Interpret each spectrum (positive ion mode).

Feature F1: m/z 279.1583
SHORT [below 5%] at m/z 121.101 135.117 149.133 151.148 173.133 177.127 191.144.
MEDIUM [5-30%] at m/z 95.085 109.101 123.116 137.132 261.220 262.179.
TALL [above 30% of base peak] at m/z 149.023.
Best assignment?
Likely formula C16H22O4 ([M+H]+, ion C16H23O4+). Class: Benzene and substituted derivatives. It comes off at 496 s.
Peak assignments: m/z 149.023 C8H5O3+; m/z 137.132 C10H17+; m/z 123.116 C9H15+; m/z 109.101 C8H13+; m/z 95.085 C7H11+
Candidates for C16H22O4 [M+H]+, with the chance of each: 0.30 Dibutyl phthalate, CCCCOC(=O)c1ccccc1C(=O)OCCCC; 0.07 Diisobutyl phthalate, CC(C)COC(=O)c1ccccc1C(=O)OCC(C)C; 0.05 MEHP, CCCCC(CC)COC(=O)c1ccccc1C(=O)O; 0.58 none of these

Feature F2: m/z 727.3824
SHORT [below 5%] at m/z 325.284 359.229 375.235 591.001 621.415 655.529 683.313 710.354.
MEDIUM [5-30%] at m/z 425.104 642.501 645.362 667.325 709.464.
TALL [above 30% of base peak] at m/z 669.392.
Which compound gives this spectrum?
Tentative formulas, best first: C45H51N4O5+ (score 0.37, explains 59%). It comes off at 498 s.

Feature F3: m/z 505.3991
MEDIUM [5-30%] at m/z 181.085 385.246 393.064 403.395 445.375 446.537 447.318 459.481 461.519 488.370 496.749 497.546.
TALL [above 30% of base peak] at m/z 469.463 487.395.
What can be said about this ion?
Best ion formula, uncertain: C30H53N2O4+. It comes off at 510 s.

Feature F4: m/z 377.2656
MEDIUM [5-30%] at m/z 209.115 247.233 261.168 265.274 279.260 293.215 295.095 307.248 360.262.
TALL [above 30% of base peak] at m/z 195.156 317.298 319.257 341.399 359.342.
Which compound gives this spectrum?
Best ion formula, uncertain: C21H38NaO4+. Another ion of the same compound would help confirm this. Some main peaks are unassigned, so the spectrum may be mixed. It comes off at 514 s.

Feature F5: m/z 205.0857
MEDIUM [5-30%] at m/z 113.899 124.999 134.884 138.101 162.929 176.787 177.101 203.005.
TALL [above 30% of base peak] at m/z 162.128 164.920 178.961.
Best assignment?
Best ion formula, uncertain: C12H13O3+. A better scan would help confirm this. It comes off at 514 s.

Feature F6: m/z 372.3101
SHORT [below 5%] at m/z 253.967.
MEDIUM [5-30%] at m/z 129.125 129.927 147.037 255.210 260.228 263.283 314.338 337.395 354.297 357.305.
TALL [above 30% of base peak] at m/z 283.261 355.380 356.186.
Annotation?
Best ion formula, uncertain: C21H42NO4+. Some main peaks are unassigned, so the spectrum may be mixed. It comes off at 517 s.

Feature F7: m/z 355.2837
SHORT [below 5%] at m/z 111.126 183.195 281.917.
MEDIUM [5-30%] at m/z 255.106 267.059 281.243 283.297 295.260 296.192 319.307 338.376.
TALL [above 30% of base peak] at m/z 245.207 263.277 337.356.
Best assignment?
The ion is C21H39O4+. A better scan would help confirm this. Some main peaks are unassigned, so the spectrum may be mixed. It comes off at 518 s.

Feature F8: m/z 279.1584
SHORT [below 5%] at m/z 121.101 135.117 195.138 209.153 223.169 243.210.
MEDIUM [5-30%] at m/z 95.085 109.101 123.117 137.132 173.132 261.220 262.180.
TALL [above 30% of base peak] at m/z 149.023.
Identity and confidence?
Likely formula C16H22O4 ([M+H]+, ion C16H23O4+). Class: Benzene and substituted derivatives. It comes off at 520 s.
Peak assignments: m/z 223.169 C14H23O2+ (loss of C2O2); m/z 209.153 C13H21O2+ (loss of C3H2O2); m/z 173.132 C13H17+; m/z 149.023 C8H5O3+; m/z 137.132 C10H17+; m/z 123.117 C9H15+; m/z 109.101 C8H13+; m/z 95.085 C7H11+
Candidates for C16H22O4 [M+H]+, with the chance of each: 0.30 Dibutyl phthalate, CCCCOC(=O)c1ccccc1C(=O)OCCCC; 0.07 Diisobutyl phthalate, CC(C)COC(=O)c1ccccc1C(=O)OCC(C)C; 0.05 MEHP, CCCCC(CC)COC(=O)c1ccccc1C(=O)O; 0.58 none of these

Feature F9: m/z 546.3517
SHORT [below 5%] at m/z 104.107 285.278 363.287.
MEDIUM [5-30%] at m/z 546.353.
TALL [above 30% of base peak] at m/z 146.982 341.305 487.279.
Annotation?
Probably LPC 18:0, C26H54NO7P, as [M+Na]+. It comes off at 521 s.
Peak assignments: m/z 546.353 C26H54NNaO7P+ (precursor); m/z 487.279 C23H45NaO7P+ (loss of C3H9N); m/z 341.305 C21H41O3+; m/z 146.982 C2H5NaO4P+

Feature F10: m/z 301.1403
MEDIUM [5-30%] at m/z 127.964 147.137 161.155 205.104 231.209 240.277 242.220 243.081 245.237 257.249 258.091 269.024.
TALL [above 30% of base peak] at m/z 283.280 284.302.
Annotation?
Best ion formula, uncertain: C16H22NaO4+. A better scan would help confirm this. Some main peaks are unassigned, so the spectrum may be mixed. It comes off at 535 s.

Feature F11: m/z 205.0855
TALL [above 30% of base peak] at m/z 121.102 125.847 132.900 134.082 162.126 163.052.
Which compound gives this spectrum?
Best ion formula, uncertain: C12H13O3+. A better scan would help confirm this. It comes off at 540 s.

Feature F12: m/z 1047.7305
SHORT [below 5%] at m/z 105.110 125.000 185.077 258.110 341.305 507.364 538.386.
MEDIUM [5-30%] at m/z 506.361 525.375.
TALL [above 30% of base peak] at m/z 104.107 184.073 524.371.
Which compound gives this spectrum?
The ion is C52H109N2O14P2+. Class: Glycerophospholipids. It comes off at 544 s.
Peak assignments: m/z 184.073 C5H15NO4P+; m/z 104.107 C5H14NO+

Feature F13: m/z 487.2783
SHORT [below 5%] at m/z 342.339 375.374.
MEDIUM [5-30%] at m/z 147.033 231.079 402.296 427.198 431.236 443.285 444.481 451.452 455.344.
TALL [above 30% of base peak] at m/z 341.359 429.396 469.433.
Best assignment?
Best ion formula, uncertain: C23H45NaO7P+. A better scan would help confirm this. Some main peaks are unassigned, so the spectrum may be mixed. It comes off at 556 s.

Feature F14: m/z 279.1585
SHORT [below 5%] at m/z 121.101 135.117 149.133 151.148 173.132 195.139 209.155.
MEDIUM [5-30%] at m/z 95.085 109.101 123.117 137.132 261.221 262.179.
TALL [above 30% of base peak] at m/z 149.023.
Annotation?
Likely formula C16H22O4 ([M+H]+, ion C16H23O4+). Class: Benzene and substituted derivatives. It comes off at 562 s.
Peak assignments: m/z 149.023 C8H5O3+; m/z 137.132 C10H17+; m/z 123.117 C9H15+; m/z 109.101 C8H13+; m/z 95.085 C7H11+
Candidates for C16H22O4 [M+H]+, with the chance of each: 0.30 Dibutyl phthalate, CCCCOC(=O)c1ccccc1C(=O)OCCCC; 0.07 Diisobutyl phthalate, CC(C)COC(=O)c1ccccc1C(=O)OCC(C)C; 0.05 MEHP, CCCCC(CC)COC(=O)c1ccccc1C(=O)O; 0.58 none of these

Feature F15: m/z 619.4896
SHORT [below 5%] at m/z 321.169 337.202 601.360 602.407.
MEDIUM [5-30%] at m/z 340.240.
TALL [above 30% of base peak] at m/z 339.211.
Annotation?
Best ion formula, uncertain: C36H68NaO6+. A better scan would help confirm this. It comes off at 568 s.

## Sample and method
Acquired on: LTQ Velos ETD
Sample: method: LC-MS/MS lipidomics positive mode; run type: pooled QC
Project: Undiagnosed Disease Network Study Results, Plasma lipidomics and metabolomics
